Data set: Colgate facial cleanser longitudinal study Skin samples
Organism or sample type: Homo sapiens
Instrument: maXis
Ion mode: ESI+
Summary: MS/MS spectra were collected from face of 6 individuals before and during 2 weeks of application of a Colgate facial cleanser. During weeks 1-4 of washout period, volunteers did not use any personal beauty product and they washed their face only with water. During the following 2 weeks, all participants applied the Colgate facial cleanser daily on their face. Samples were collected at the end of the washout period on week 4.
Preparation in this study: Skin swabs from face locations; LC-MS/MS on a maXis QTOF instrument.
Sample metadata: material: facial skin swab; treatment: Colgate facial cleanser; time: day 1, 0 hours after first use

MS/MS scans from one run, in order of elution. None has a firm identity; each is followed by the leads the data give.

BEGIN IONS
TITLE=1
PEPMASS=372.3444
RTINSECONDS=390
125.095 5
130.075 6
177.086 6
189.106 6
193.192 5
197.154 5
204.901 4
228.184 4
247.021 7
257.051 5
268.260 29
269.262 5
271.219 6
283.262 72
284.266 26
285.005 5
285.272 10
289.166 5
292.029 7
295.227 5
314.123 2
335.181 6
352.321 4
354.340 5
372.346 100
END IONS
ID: Tentative composition C22H46NO3+. A better scan would help confirm this. Estimated probability 0.79.

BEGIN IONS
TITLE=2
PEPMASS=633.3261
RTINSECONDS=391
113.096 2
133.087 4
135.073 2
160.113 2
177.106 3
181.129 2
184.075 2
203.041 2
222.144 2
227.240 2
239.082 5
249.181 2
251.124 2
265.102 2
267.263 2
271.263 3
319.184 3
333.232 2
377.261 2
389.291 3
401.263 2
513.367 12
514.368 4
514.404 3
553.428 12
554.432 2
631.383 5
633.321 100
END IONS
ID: Low-mass fragments fit 160.113 C11H14N+. No formula scored well. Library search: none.

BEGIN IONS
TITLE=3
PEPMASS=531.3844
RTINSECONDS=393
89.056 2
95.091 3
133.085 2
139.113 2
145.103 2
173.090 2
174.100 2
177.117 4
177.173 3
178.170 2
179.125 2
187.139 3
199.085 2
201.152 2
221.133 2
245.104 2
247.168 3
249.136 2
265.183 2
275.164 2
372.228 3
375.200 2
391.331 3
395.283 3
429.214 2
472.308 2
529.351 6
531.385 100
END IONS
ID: Precursor loses C3H9N to 472.308. Low-mass fragments fit 139.113 C9H15O+. No formula scored well. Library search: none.

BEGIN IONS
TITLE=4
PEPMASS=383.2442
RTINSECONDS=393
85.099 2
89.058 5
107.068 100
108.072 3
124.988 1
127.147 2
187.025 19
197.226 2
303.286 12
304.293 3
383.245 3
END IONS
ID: Precursor loses SO3 to 303.286. Tentative composition C18H39O6S+. A better scan would help confirm this. Much of the strong signal is not assigned to this ion.

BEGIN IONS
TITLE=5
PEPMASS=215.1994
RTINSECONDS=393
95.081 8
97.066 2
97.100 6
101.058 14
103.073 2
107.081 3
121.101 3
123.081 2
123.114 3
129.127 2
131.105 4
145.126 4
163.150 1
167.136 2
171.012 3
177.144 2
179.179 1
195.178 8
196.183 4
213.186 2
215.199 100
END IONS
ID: Precursor loses 2 H2O to 179.179. Ion formula C13H27O2+; adduct and structure open. A better scan would help confirm this.

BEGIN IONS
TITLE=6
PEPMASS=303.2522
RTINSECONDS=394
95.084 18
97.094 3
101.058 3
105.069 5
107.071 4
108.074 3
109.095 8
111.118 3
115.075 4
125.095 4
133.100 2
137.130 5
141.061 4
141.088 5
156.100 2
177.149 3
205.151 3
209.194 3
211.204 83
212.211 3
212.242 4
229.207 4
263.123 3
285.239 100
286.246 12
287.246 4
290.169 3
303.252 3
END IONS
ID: Ion formula C17H35O4+; adduct and structure open. A better scan would help confirm this.

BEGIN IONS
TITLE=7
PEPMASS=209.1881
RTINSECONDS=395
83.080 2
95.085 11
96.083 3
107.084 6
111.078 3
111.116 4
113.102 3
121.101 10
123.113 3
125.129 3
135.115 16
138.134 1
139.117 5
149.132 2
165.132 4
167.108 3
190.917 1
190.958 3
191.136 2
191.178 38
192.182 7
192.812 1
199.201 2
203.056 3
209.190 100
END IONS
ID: Precursor loses H2O to 191.178. Ion formula C14H25O+; adduct and structure open. A better scan would help confirm this. Estimated probability 0.97.

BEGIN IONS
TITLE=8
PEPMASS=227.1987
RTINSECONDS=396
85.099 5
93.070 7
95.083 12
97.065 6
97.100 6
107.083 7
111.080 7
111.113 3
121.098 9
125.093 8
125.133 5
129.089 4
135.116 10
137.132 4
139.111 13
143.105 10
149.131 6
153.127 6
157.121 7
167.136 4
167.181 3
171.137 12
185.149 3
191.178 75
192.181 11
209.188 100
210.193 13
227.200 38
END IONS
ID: Precursor loses H2O to 209.188, 2 H2O to 191.178, C4H8 to 171.137. Main product ions: 209.188 C14H25O+, 191.178 C14H23+, 171.137 C10H19O2+, 139.111 C9H15O+. Tentatively delta-Tetradecalactone, CCCCCCCCCC1CCCC(=O)O1 or a related isomer (C14H26O2, [M+H]+). Estimated probability 0.51.
Ranked candidates for C14H26O2 [M+H]+: delta-Tetradecalactone, CCCCCCCCCC1CCCC(=O)O1, p=0.36 | gamma-Tetradecalactone, CCCCCCCCCCC1CCC(=O)O1, p=0.07 | 8-heptyloxocan-2-one, CCCCCCCC1CCCCCC(=O)O1, p=0.04 | other, p=0.53
